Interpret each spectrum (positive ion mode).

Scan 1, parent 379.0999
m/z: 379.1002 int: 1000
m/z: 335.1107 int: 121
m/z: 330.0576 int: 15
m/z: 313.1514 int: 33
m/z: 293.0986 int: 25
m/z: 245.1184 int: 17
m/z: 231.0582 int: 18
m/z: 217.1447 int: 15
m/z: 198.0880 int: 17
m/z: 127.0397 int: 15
Ion C16H20NaO9+, likely [M+Na]+ of C16H20O9; structure open. Confidence 0.78. It comes off at 128 s.
Peak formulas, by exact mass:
- 127.0397: C6H7O3+
- 198.0880: C10H14O4+•
- 293.0986: C13H18NaO6+ loss of C3H2O3
- 335.1107: C15H20NaO7+ loss of CO2
- 379.1002: precursor

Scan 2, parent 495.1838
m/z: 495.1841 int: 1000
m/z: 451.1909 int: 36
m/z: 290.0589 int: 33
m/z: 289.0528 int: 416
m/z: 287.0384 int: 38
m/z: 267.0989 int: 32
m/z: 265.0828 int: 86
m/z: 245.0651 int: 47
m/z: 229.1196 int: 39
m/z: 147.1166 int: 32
Ion C22H32NaO11+, likely [M+Na]+ of C22H32O11; structure open. Confidence 0.76. It comes off at 130 s.
Peak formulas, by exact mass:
- 147.1166: C11H15+
- 229.1196: C13H18NaO2+
- 245.0651: C10H13O7+
- 267.0989: C15H16NaO3+
- 289.0528: C9H14NaO9+

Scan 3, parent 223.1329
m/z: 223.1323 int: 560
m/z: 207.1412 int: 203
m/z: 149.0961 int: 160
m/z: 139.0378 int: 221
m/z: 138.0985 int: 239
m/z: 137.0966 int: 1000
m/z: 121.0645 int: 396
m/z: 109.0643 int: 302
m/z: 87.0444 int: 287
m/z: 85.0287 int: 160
Ion C13H19O3+, likely [M+H]+ of C13H18O3; structure open. Confidence 0.75. It comes off at 128 s.
Peak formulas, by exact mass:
- 85.0287: C4H5O2+
- 87.0444: C4H7O2+
- 109.0643: C7H9O+
- 121.0645: C8H9O+
- 137.0966: C9H13O+ loss of C4H6O2
- 149.0961: C10H13O+ loss of C3H6O2
- 223.1323: precursor

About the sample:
Sample origin: Citrus sinensis
Mass spectrometer: maXis 4G
Preparation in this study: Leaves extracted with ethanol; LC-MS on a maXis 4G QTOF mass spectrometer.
Material: leaf
Extract: ethanol
Method: maXis 4G LC-MS
Study: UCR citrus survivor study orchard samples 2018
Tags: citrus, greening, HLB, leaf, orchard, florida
